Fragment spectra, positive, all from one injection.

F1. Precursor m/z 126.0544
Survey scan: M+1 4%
53.038:8[C4H5+ (loss of C2H3NO2)] 54.033:3[C3H4N+ (loss of C3H4O2)] 55.054:4[C4H7+ (loss of C2HNO2)] 56.049:6[C3H6N+ (loss of C3H2O2)] 56.964:7 57.033:4[C3H5O+ (loss of C3H3NO)] 70.065:2[C4H8N+ (loss of C2O2)] 71.012:6[C3H3O2+ (loss of C3H5N)] 80.011:2 80.049:7[C5H6N+ (loss of CH2O2)] 81.033:7[C5H5O+ (loss of CH3NO)] 84.959:11 98.059:2[C5H8NO+ (loss of CO)] 102.970:3 108.044:6[C6H6NO+ (loss of H2O)] 109.028:4[C6H5O2+ (loss of NH3)] 112.049:2 126.054:100[C6H8NO2+ precursor]
Result: Ion C6H8NO2+, likely [M+H]+ of C6H7NO2; structure open. tR 446 s. Energy setting: 35.
Candidates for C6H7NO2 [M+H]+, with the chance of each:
  7-methyl-4H-1,4-oxazepin-5-one, CC1=CC(=O)NC=CO1 (0.09)
  2-methyl-4H-1,4-oxazepin-5-one, CC1=CNC(=O)C=CO1 (0.06)
  Cc1occc(=O)c1N (in silico) (0.04)
  2-methyl-1,4-oxazepin-6-ol, CC1=CN=CC(O)=CO1 (0.03)
  Cc1c(N)occc1=O (in silico) (0.03)
  not listed (0.75)

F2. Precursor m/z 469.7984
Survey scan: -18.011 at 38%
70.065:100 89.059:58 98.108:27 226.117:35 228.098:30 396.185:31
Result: Likely inorganic or metal-containing ion. This scan alone may not settle the call. tR 446 s. Energy setting: 35.

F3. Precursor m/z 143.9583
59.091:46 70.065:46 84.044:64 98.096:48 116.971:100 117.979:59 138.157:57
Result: Likely inorganic or metal-containing ion. This scan alone may not settle the call. tR 447 s. Energy setting: 35.

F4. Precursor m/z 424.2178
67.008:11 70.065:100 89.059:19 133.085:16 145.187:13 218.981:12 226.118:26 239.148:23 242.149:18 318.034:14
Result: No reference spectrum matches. No formula scored well. The spectrum may be mixed. tR 447 s. Energy setting: 35.

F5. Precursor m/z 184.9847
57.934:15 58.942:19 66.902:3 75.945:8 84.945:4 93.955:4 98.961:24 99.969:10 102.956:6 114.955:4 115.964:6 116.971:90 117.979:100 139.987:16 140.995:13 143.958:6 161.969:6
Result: Likely inorganic or metal-containing ion. tR 447 s. Energy setting: 35.

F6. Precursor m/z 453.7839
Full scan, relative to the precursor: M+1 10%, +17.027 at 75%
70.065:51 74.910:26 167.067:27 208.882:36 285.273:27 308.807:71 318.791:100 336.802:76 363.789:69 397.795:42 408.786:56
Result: Likely inorganic or metal-containing ion. This scan alone may not settle the call. tR 447 s. Energy setting: 35.

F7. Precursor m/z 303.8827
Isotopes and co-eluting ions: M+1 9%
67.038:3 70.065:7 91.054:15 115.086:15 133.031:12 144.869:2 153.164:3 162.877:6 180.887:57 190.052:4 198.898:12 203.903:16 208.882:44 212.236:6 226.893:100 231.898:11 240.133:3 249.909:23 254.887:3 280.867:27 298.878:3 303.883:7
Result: Likely inorganic or metal-containing ion. tR 447 s. Energy setting: 35.

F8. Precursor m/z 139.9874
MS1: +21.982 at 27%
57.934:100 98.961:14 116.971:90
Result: Likely inorganic or metal-containing ion. tR 448 s. Energy setting: 35.

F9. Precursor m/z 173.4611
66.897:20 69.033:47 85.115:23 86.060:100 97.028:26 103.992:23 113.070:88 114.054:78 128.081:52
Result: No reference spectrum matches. No formula scored well. tR 448 s. Energy setting: 35.

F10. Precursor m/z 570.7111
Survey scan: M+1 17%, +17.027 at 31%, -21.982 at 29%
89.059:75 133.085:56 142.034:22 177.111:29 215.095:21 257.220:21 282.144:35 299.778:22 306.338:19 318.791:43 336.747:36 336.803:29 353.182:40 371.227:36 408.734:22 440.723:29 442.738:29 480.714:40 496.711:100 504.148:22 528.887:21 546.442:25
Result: Likely inorganic or metal-containing ion. This scan alone may not settle the call. tR 449 s. Energy setting: 35.

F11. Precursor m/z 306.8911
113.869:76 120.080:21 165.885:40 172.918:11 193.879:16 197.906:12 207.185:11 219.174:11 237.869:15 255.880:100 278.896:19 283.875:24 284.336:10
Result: Likely inorganic or metal-containing ion. tR 449 s. Energy setting: 35.

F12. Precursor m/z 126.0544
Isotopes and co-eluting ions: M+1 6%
53.038:8[C4H5+ (loss of C2H3NO2)] 54.034:4[C3H4N+ (loss of C3H4O2)] 55.054:3[C4H7+ (loss of C2HNO2)] 56.049:6[C3H6N+ (loss of C3H2O2)] 56.964:8 57.033:2[C3H5O+ (loss of C3H3NO)] 60.090:2 68.013:2[C3H2NO+ (loss of C3H6O)] 70.065:5[C4H8N+ (loss of C2O2)] 70.993:2 71.012:8[C3H3O2+ (loss of C3H5N)] 80.049:8[C5H6N+ (loss of CH2O2)] 81.033:8[C5H5O+ (loss of CH3NO)] 84.959:13 108.044:6[C6H6NO+ (loss of H2O)] 126.054:100[C6H8NO2+ precursor]
Result: Ion C6H8NO2+, likely [M+H]+ of C6H7NO2; structure open. tR 449 s. Energy setting: 35.
Candidates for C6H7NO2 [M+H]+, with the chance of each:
  2-methyl-4H-1,4-oxazepin-5-one, CC1=CNC(=O)C=CO1 (0.05)
  5-hydroxy-2-methyl-3H-pyridin-4-one, CC1=NC=C(O)C(=O)C1 (0.04)
  5-hydroxy-6-methyl-3H-pyridin-4-one, CC1=C(O)C(=O)CC=N1 (0.03)
  not listed (0.88)

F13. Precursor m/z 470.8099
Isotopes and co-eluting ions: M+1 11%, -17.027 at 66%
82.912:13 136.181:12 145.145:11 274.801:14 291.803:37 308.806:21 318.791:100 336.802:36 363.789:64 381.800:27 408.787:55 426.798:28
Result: Likely inorganic or metal-containing ion. tR 449 s. Energy setting: 35.

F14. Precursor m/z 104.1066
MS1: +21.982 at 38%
58.065:14[C3H8N+ (loss of C2H6O)] 59.073:4 60.080:54[C3H10N+ (loss of C2H4O)] 104.106:100[C5H14NO+ precursor]
Result: [M]+ of C5H14NO; best candidate, uncertain: Choline, C[N+](C)(C)CCO. Class: Organonitrogen compounds. tR 450 s. Energy setting: 35.
Candidates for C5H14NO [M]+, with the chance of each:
  Choline, C[N+](C)(C)CCO (0.58)
  not listed (0.42)

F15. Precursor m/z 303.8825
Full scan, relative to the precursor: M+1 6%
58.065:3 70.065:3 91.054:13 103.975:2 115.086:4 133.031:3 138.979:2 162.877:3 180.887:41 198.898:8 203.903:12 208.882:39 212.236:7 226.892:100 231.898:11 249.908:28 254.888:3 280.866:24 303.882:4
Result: Likely inorganic or metal-containing ion. tR 450 s. Energy setting: 35.

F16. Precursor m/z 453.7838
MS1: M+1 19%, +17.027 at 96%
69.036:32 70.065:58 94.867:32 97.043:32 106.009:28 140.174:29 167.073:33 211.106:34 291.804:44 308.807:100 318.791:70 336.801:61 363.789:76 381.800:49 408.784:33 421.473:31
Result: Likely inorganic or metal-containing ion. This scan alone may not settle the call. tR 450 s. Energy setting: 35.

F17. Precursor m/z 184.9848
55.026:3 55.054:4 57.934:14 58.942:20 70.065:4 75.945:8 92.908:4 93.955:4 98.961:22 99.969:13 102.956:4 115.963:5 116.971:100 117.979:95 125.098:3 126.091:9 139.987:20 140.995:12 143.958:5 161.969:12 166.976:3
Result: Likely inorganic or metal-containing ion. tR 450 s. Energy setting: 35.

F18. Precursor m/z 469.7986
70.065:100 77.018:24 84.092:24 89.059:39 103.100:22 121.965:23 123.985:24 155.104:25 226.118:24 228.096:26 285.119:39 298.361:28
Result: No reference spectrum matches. No formula scored well. The spectrum may be mixed. tR 450 s. Energy setting: 35.

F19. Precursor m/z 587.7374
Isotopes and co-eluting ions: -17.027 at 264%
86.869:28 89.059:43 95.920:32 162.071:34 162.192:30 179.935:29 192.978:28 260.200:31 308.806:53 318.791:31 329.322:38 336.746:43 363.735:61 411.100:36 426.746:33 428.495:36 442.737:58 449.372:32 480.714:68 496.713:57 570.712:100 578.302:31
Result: Likely inorganic or metal-containing ion. tR 451 s. Energy setting: 35.

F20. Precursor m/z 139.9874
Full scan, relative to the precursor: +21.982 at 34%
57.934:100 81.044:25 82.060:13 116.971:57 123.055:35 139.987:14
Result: Likely inorganic or metal-containing ion. This scan alone may not settle the call. tR 451 s. Energy setting: 35.

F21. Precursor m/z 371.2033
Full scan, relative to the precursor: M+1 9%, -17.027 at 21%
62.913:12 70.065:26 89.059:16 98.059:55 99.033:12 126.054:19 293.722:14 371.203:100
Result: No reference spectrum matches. No formula scored well. tR 452 s. Energy setting: 35.

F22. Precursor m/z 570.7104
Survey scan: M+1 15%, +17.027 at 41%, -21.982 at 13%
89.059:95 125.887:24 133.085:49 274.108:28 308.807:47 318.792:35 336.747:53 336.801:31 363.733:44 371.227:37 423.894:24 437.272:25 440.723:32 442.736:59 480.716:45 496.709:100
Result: Likely inorganic or metal-containing ion. tR 452 s. Energy setting: 35.

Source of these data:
Species: Homo sapiens
Mass spectrometer: Obitrap ID-X Tribrid
This injection: time: 2-10 days (fresh, pre-placement); method: HILIC, positive ESI, metabolomics; decomposition stage: Fresh; material: tibial bone; clinical group: deceased body donor
Study: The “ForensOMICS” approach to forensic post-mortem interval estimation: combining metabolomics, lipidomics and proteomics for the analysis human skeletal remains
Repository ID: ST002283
